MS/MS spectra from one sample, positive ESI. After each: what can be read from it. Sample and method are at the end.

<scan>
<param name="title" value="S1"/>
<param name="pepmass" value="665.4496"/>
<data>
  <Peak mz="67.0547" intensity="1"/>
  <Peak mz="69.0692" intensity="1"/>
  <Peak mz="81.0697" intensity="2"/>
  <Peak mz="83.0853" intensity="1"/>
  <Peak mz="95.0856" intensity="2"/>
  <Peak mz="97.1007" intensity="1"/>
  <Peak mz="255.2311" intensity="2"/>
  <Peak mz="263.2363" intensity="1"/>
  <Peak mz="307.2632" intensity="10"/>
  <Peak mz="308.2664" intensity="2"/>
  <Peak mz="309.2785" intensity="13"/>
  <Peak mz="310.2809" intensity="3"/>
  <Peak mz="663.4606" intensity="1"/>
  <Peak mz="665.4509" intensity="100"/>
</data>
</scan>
By mass alone: 95.0856 C7H11+, 83.0853 C6H11+, 81.0697 C6H9+, 69.0692 C5H9+, 67.0547 C5H7+. It comes off at 1491 s.

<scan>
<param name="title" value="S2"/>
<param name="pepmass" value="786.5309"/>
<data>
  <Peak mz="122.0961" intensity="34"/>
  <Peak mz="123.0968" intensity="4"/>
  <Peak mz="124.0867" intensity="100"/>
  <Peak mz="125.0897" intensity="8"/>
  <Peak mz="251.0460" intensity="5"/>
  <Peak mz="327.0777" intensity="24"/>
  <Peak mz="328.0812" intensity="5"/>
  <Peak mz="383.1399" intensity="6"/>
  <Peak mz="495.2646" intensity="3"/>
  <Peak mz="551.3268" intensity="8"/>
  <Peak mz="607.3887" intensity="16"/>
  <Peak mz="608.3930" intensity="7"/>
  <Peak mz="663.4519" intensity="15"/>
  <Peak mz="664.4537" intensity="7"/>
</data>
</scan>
By mass alone: 124.0867 C6H10N3+, 122.0961 C8H12N+. It comes off at 1449 s.

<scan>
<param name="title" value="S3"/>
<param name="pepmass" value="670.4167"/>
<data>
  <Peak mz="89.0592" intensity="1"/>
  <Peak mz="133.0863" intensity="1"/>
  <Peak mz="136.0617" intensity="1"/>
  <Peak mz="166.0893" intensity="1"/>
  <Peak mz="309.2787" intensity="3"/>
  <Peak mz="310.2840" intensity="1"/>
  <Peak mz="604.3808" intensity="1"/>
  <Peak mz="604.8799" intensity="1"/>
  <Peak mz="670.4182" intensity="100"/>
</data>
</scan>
By mass alone: 133.0863 C6H13O3+, 89.0592 C4H9O2+. Often a marker: 133.0863 (polyethylene glycol unit), 89.0592 (polyethylene glycol unit); isomers are possible. It comes off at 1207 s.

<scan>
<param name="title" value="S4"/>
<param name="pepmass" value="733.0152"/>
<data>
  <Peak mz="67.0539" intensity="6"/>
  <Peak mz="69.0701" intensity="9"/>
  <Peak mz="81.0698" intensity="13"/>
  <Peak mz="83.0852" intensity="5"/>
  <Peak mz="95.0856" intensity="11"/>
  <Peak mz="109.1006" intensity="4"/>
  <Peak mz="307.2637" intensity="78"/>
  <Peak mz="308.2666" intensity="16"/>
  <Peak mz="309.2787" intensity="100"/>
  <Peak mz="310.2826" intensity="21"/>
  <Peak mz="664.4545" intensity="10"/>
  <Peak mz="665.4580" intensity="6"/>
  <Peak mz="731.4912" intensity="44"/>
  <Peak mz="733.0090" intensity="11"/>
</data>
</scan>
By mass alone: 95.0856 C7H11+, 81.0698 C6H9+, 69.0701 C5H9+, 67.0539 C5H7+. It comes off at 1516 s.

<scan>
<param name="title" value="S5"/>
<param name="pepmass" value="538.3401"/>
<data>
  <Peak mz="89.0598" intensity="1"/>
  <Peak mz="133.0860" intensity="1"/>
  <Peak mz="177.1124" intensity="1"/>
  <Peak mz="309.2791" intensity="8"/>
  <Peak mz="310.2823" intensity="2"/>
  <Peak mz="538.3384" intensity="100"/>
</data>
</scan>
By mass alone: 133.0860 C6H13O3+, 89.0598 C4H9O2+. Often a marker: 133.0860 (polyethylene glycol unit), 89.0598 (polyethylene glycol unit); isomers are possible. It comes off at 1203 s.

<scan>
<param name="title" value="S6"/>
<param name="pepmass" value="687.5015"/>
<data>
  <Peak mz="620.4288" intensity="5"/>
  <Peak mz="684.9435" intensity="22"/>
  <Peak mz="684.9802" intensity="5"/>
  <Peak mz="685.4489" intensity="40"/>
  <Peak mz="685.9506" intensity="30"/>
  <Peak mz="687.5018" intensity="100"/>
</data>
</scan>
Reads as inorganic or metal-containing ion. It comes off at 1339 s.

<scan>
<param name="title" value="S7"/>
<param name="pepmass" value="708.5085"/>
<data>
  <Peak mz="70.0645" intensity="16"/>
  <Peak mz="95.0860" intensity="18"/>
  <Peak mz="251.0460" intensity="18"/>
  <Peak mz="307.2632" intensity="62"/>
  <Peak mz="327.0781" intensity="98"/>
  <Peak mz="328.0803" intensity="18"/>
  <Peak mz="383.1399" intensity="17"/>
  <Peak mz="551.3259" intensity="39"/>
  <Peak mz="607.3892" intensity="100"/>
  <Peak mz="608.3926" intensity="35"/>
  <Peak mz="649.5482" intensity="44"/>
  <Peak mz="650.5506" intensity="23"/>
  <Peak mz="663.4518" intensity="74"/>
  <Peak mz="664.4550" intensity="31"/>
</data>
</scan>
Losses from the precursor: C2H7N to 663.4518. By mass alone: 95.0860 C7H11+, 70.0645 C4H8N+. Often a marker: 70.0645 (proline immonium); isomers are possible. It comes off at 1448 s.

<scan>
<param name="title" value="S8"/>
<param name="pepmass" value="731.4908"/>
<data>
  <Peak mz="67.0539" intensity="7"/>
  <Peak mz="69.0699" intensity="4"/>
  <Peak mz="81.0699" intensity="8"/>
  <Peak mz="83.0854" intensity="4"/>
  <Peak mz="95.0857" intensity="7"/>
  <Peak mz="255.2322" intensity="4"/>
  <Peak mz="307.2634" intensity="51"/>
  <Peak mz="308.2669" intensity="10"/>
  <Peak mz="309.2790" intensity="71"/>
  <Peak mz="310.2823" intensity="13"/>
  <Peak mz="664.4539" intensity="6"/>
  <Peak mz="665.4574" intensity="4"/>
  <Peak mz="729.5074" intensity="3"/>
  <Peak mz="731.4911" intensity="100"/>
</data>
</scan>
By mass alone: 95.0857 C7H11+, 83.0854 C6H11+, 81.0699 C6H9+, 69.0699 C5H9+, 67.0539 C5H7+. It comes off at 1518 s.

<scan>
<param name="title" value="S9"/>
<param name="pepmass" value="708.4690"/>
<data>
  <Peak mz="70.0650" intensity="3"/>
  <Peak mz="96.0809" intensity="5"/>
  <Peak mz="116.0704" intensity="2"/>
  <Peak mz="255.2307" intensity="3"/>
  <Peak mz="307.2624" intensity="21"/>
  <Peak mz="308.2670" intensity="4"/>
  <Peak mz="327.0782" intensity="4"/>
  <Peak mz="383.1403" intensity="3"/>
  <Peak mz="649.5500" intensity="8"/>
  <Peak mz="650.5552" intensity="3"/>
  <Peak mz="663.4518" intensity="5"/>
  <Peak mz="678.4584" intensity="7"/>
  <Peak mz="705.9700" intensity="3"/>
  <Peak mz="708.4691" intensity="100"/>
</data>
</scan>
Losses from the precursor: CH2O to 678.4584. By mass alone: 116.0704 C5H10NO2+, 96.0809 C6H10N+, 70.0650 C4H8N+. It comes off at 1445 s.

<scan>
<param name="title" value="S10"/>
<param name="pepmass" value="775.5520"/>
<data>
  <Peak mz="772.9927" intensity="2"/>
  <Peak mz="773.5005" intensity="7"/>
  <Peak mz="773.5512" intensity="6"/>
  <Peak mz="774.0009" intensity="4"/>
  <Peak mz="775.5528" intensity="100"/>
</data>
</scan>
Best ion formula, uncertain: C40H80NaO12+. Another ion of the same compound would help confirm this. It comes off at 1346 s.

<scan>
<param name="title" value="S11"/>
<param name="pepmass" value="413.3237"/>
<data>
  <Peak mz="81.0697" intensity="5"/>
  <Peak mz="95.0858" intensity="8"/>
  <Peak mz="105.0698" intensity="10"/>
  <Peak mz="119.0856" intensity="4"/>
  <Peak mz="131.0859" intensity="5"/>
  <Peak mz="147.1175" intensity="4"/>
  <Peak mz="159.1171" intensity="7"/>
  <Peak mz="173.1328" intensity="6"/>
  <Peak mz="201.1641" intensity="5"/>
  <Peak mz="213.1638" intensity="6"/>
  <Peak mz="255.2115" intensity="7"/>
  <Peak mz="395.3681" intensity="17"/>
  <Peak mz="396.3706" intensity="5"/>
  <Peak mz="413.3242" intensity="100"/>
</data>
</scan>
By mass alone: 173.1328 C13H17+, 159.1171 C12H15+, 147.1175 C11H15+, 131.0859 C10H11+, 119.0856 C9H11+, 105.0698 C8H9+, 95.0858 C7H11+, 81.0697 C6H9+. It comes off at 1121 s.

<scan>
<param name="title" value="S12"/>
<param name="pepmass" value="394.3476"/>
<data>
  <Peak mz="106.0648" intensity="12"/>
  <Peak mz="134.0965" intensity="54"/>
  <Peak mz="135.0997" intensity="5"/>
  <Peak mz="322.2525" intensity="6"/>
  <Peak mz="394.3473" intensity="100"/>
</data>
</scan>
Tentatively DODPA, CC(C)(C)CC(C)(C)c1ccc(Nc2ccc(C(C)(C)CC(C)(C)C)cc2)cc1 (C28H43N, [M+H]+). Class: Benzene and substituted derivatives. It comes off at 1323 s.
Chance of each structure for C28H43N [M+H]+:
DODPA, CC(C)(C)CC(C)(C)c1ccc(Nc2ccc(C(C)(C)CC(C)(C)C)cc2)cc1, p=53%
CCCCCC(C)(C)c1ccc(Nc2ccc(C(C)(C)CCCCC)cc2)cc1, p=11%
CCCC(C)C(C)(C)c1ccc(Nc2ccc(C(C)(C)C(C)CCC)cc2)cc1, p=7%
CCC(C)(C)C(C)(C)c1ccc(Nc2ccc(C(C)(C)C(C)(C)CC)cc2)cc1, p=3%
none of these, p=26%
Assigned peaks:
m/z 394.3473 C28H44N+ (precursor)
m/z 322.2525 C23H32N+ (loss of C5H12)
m/z 134.0965 C9H12N+
m/z 106.0648 C7H8N+

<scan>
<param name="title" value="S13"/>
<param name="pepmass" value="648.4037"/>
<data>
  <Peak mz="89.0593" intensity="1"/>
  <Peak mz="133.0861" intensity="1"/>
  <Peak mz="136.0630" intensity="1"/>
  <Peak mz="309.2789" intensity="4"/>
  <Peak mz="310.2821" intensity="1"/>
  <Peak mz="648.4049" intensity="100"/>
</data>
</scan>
By mass alone: 133.0861 C6H13O3+, 89.0593 C4H9O2+. Often a marker: 133.0861 (polyethylene glycol unit), 89.0593 (polyethylene glycol unit); isomers are possible. It comes off at 1206 s.

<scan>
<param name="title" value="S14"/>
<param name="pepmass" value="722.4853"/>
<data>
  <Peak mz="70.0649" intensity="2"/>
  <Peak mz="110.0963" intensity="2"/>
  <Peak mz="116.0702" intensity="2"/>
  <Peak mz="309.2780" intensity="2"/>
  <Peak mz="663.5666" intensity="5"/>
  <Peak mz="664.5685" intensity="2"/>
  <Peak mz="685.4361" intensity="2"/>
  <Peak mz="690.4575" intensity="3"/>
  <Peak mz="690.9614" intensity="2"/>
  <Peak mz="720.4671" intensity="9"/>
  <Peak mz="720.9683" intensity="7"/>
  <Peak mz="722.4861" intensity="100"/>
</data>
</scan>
Losses from the precursor: CH4O to 690.4575. By mass alone: 116.0702 C5H10NO2+, 110.0963 C7H12N+, 70.0649 C4H8N+. Often a marker: 70.0649 (proline immonium); isomers are possible. It comes off at 1456 s.

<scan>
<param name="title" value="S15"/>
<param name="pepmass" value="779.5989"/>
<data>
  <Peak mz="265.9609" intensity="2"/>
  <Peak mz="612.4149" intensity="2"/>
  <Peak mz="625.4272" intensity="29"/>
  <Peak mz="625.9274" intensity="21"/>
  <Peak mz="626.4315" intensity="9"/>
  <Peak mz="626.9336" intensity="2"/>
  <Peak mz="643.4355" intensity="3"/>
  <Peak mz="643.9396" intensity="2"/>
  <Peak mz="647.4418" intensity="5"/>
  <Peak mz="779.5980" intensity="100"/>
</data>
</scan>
Best ion formula, uncertain: C44H84NaO9+. A better scan would help confirm this. It comes off at 1481 s.

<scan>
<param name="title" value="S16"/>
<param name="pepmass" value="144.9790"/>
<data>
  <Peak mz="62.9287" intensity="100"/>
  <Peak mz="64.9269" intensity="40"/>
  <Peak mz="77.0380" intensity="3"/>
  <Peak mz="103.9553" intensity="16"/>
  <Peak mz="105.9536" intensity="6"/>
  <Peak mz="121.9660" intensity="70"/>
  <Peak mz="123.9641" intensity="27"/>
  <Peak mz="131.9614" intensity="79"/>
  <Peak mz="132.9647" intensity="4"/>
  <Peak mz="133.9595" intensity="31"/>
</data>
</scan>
Reads as inorganic or metal-containing ion. It comes off at 1459 s.

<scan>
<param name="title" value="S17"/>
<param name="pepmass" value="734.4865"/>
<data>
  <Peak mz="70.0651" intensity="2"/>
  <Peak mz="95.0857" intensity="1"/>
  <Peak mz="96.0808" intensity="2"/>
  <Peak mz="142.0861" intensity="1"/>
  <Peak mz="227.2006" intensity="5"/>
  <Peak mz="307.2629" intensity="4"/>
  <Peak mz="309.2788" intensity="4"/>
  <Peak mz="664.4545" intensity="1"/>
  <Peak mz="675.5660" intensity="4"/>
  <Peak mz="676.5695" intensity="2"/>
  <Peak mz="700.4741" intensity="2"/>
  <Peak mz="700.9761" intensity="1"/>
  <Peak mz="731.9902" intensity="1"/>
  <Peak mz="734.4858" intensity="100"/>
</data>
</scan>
By mass alone: 96.0808 C6H10N+, 95.0857 C7H11+, 70.0651 C4H8N+. Often a marker: 70.0651 (proline immonium); isomers are possible. It comes off at 1454 s.

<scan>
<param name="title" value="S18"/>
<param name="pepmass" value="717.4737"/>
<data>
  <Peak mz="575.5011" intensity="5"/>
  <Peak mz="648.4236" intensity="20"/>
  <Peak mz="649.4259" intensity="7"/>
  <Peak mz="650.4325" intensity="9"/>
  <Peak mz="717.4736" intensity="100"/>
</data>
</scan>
Best ion formula, uncertain: C42H67N2NaO4P+. It comes off at 1116 s.

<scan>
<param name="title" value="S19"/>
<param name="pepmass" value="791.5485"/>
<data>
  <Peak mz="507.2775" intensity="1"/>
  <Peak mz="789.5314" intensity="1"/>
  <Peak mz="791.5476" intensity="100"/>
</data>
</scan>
Ion formula C40H80NaO13+; adduct and structure open. Another ion of the same compound would help confirm this. It comes off at 1270 s.

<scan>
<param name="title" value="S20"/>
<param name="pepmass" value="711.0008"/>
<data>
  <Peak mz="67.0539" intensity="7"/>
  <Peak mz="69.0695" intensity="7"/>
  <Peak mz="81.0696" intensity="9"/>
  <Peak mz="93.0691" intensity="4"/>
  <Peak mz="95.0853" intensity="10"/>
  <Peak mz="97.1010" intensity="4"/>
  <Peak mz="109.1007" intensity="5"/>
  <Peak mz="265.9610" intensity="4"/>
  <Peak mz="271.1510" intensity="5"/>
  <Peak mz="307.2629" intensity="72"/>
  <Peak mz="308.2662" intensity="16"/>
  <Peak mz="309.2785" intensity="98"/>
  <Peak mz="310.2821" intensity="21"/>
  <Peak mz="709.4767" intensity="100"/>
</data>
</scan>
By mass alone: 95.0853 C7H11+, 81.0696 C6H9+, 69.0695 C5H9+, 67.0539 C5H7+. It comes off at 1507 s.

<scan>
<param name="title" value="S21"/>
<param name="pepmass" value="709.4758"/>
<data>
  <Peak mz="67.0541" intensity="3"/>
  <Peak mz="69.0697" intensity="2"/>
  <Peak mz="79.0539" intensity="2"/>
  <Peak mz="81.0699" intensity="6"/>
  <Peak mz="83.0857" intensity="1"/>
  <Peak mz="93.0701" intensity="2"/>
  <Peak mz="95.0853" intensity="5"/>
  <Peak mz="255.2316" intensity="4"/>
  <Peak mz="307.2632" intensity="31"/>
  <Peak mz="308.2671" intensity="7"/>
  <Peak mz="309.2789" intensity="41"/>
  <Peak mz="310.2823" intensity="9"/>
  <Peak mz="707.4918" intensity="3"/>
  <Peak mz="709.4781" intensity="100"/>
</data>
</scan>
By mass alone: 95.0853 C7H11+, 81.0699 C6H9+, 69.0697 C5H9+, 67.0541 C5H7+. It comes off at 1508 s.

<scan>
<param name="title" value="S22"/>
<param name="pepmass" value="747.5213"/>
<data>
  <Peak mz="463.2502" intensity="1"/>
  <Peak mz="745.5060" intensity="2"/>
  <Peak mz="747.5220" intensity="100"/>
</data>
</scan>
Best ion formula, uncertain: C38H76NaO12+. Another ion of the same compound would help confirm this. It comes off at 1267 s.

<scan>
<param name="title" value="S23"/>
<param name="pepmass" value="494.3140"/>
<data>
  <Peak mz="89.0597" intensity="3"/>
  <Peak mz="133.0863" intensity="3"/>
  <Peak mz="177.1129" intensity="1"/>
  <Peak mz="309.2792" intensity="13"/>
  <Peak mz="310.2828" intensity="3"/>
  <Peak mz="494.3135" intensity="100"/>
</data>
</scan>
By mass alone: 133.0863 C6H13O3+, 89.0597 C4H9O2+. Often a marker: 133.0863 (polyethylene glycol unit), 89.0597 (polyethylene glycol unit); isomers are possible. It comes off at 1200 s.

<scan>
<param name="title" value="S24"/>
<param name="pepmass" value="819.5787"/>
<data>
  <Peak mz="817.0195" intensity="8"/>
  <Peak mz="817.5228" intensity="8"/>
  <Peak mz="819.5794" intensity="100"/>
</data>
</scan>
Best ion formula, uncertain: C42H84NaO13+. Another ion of the same compound would help confirm this. It comes off at 1349 s.

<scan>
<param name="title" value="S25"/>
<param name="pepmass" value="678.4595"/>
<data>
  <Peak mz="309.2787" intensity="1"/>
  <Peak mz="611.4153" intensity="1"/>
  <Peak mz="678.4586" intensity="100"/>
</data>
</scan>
Best ion formula, uncertain: C39H60N5O5+. A better scan would help confirm this. It comes off at 1405 s.
Assigned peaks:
m/z 678.4586 C39H60N5O5+ (precursor)
m/z 611.4153 C35H55N4O5+ (loss of C4H5N)
m/z 309.2787 C20H37O2+

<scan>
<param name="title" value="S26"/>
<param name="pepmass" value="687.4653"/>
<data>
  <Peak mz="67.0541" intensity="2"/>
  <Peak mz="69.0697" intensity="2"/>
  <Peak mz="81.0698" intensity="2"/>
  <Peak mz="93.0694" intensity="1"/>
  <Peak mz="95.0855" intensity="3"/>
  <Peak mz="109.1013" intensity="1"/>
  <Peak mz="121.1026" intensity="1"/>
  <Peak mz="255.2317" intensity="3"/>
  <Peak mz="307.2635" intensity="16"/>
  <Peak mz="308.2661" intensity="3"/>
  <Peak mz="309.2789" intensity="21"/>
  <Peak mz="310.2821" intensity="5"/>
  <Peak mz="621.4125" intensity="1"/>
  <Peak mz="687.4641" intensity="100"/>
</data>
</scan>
By mass alone: 109.1013 C8H13+, 95.0855 C7H11+, 93.0694 C7H9+, 81.0698 C6H9+, 69.0697 C5H9+, 67.0541 C5H7+. It comes off at 1501 s.

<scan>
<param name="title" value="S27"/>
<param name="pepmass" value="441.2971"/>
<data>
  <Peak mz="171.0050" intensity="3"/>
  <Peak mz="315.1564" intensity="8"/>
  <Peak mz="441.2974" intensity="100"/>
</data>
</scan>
Tentatively Diisononyl phthalate, CC(C)CCCCCCOC(=O)c1ccccc1C(=O)OCCCCCCC(C)C or a related isomer (C26H42O4, [M+Na]+). Class: Benzene and substituted derivatives. It comes off at 1311 s.
Chance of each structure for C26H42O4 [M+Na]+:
Diisononyl phthalate, CC(C)CCCCCCOC(=O)c1ccccc1C(=O)OCCCCCCC(C)C, p=64%
Bis(3,5,5-trimethylhexyl) phthalate, CC(CCOC(=O)c1ccccc1C(=O)OCCC(C)CC(C)(C)C)CC(C)(C)C, p=9%
Dinonyl phthalate, CCCCCCCCCOC(=O)c1ccccc1C(=O)OCCCCCCCCC, p=5%
Di(2,6-dimethyl-4-heptyl) phthalate, CC(C)CC(CC(C)C)OC(=O)c1ccccc1C(=O)OC(CC(C)C)CC(C)C, p=4%
none of these, p=18%
Assigned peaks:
m/z 441.2974 C26H42NaO4+ (precursor)
m/z 315.1564 C17H24NaO4+

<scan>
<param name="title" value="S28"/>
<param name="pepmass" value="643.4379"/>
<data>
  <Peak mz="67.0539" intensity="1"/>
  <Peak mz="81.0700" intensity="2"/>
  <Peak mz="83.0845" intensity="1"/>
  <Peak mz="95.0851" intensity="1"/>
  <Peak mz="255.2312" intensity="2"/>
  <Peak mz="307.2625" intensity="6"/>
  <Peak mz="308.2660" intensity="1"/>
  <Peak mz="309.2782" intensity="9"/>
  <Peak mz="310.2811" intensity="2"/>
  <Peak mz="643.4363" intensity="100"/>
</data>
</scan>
By mass alone: 95.0851 C7H11+, 81.0700 C6H9+, 67.0539 C5H7+. It comes off at 1485 s.

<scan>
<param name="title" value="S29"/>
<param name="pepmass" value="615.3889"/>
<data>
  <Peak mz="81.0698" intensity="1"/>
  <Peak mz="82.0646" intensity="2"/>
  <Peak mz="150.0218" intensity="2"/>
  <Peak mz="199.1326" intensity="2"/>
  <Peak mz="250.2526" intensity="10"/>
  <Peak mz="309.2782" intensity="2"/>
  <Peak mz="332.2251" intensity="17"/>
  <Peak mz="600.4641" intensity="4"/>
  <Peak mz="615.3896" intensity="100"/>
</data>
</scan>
By mass alone: 82.0646 C5H8N+, 81.0698 C6H9+. It comes off at 1252 s.

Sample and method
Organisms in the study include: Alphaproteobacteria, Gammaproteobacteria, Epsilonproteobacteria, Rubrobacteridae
Acquired on: maXis
Material: bacterial cells
Extract: acetone extract of biomass
Method: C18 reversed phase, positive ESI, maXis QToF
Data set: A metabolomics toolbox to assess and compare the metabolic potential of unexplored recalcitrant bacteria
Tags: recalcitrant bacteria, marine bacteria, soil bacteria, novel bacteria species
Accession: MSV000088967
